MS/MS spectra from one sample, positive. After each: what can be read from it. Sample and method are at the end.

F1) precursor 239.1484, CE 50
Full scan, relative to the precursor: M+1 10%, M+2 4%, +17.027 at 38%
89.0595 [100] C4H9O2+ loss of C6H14O4
98.1267 [20]
133.0860 [31] C6H13O3+ loss of C4H10O3
170.1380 [19]
202.9658 [18]
Assignment: Tentatively pentaethylene glycol, OCCOCCOCCOCCOCCO (C10H22O6, [M+H]+). Confidence 0.51. RT = 1.8 min.
Possible structures for C10H22O6 [M+H]+ (probability): pentaethylene glycol, OCCOCCOCCOCCOCCO: 0.51 | none of these: 0.49

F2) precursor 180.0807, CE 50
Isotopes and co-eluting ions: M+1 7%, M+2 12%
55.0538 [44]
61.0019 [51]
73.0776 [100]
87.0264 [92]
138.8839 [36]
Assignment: Best ion formula, uncertain: C13H10N+. May be an in-source fragment. Much of the strong signal is not assigned to this ion. RT = 1.8 min

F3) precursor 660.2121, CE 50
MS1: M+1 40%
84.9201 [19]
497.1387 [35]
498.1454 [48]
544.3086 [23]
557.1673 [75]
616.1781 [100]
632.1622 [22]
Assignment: Ranked ion formulas (unconfirmed): C39H35FN3O2S2+ (score 0.20, explains 69%). RT = 1.8 min

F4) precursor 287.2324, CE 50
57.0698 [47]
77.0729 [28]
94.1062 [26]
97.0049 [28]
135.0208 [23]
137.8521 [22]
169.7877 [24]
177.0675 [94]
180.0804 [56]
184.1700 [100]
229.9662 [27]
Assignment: Composition C15H31N2O3+; not identified further. This scan alone may not settle the call. Much of the strong signal is not assigned to this ion. The spectrum may be mixed. RT = 1.8 min

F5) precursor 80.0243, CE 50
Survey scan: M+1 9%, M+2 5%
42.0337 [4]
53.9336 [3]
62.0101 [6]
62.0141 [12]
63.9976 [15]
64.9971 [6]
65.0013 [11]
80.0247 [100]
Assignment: Composition C2H7OS+; not identified further. What was isolated is the M+1 isotope of that ion. RT = 1.8 min

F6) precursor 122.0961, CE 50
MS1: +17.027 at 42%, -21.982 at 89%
67.8913 [6]
74.0004 [6]
91.0548 [7] C7H7+ loss of CH5N
94.0654 [7] C6H8N+ loss of C2H4
122.0963 [100] precursor
Assignment: Ion C8H12N+, likely [M+H]+ of C8H11N; structure open. Confidence 0.89. RT = 1.8 min.
Possible structures for C8H11N [M+H]+ (probability): N-ethylaniline, CCNc1ccccc1: 0.34 | N-methylbenzylamine, CNCc1ccccc1: 0.05 | 4-ethylaniline, CCc1ccc(N)cc1: 0.04 | none of these: 0.57

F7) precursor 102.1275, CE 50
46.0652 [4] C2H8N+ loss of C4H8
58.0653 [6] C3H8N+ loss of C3H8
74.0965 [11] C4H12N+ loss of C2H4
102.1277 [100] precursor
Assignment: [M+H]+ of C6H15N; a weak lead is Triethylamine, CCN(CC)CC or something close to it. Likely class: Organonitrogen compounds. Confidence 0.51. RT = 1.8 min.
Possible structures for C6H15N [M+H]+ (probability): Triethylamine, CCN(CC)CC: 0.48 | none of these: 0.52

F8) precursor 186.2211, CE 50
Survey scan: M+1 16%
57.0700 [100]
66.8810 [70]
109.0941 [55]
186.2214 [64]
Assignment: Best ion formula, uncertain: C12H28N+. RT = 1.7 min

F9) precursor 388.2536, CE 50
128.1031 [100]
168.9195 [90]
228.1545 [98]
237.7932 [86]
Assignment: Best ion formula, uncertain: C16H38NO9+. This scan alone may not settle the call. Much of the strong signal is not assigned to this ion. RT = 1.8 min

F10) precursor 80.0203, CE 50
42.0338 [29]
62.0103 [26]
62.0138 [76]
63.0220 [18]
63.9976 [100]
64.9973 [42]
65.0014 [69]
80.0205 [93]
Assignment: Not annotated. The spectrum may be mixed. RT = 1.8 min

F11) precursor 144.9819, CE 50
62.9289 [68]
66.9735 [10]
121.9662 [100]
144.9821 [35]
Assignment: Reads as inorganic or metal-containing ion. This scan alone may not settle the call. Confidence 0.78. RT = 1.8 min

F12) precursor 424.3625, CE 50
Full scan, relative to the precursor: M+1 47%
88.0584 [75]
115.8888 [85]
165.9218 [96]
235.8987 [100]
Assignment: Best ion formula, uncertain: C22H50NO6+. This scan alone may not settle the call. Much of the strong signal is not assigned to this ion. RT = 1.8 min

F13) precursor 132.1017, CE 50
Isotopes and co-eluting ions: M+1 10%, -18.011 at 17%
44.0494 [9] C2H6N+ loss of C4H8O2
69.0700 [5] C5H9+ loss of CH5NO2
72.0809 [11] C4H10N+ loss of C2H4O2
86.0964 [100] C5H12N+ loss of CH2O2
132.1024 [10] precursor
Assignment: [M+H]+ of C6H13NO2; a weak lead is Leucine, CC(C)CC(N)C(=O)O or something close to it. Confidence 0.55. RT = 1.8 min.
Possible structures for C6H13NO2 [M+H]+ (probability): Leucine, CC(C)CC(N)C(=O)O: 0.55 | Isoleucine, CCC(C)C(N)C(=O)O: 0.09 | none of these: 0.36

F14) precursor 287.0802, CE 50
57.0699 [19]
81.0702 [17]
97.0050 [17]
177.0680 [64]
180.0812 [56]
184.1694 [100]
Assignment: Best ion formula, uncertain: C9H21O6P2+. This scan alone may not settle the call. The spectrum may be mixed. RT = 1.7 min

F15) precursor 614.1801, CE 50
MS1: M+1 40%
466.1065 [5]
480.1220 [6]
481.1309 [12] C19H25N6O5S2+ loss of C3H7N3O3
494.1390 [3] C18H24N9O4S2+ loss of C4H8O4
495.1464 [40] C20H27N6O5S2+ loss of C2H5N3O3
496.1543 [62] C18H26N9O4S2+ loss of C4H6O4
555.1670 [62]
614.1802 [100] precursor
Assignment: [2M+NH4]+ of C11H14N4O4S; a weak lead is 5'-Methylthioinosine, CSCC1OC(n2cnc3c(=O)[nH]cnc32)C(O)C1O or something close to it. This ion alone may not settle the call. Confidence 0.62. RT = 1.8 min

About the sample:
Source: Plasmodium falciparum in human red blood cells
Mass spectrometer: Thermo Orbitrap Exploris 240
Health: infected
Time: 8 h
Strain: PfD7-GFP
Material: red blood cells
Treatment: vehicle (DMSO)
This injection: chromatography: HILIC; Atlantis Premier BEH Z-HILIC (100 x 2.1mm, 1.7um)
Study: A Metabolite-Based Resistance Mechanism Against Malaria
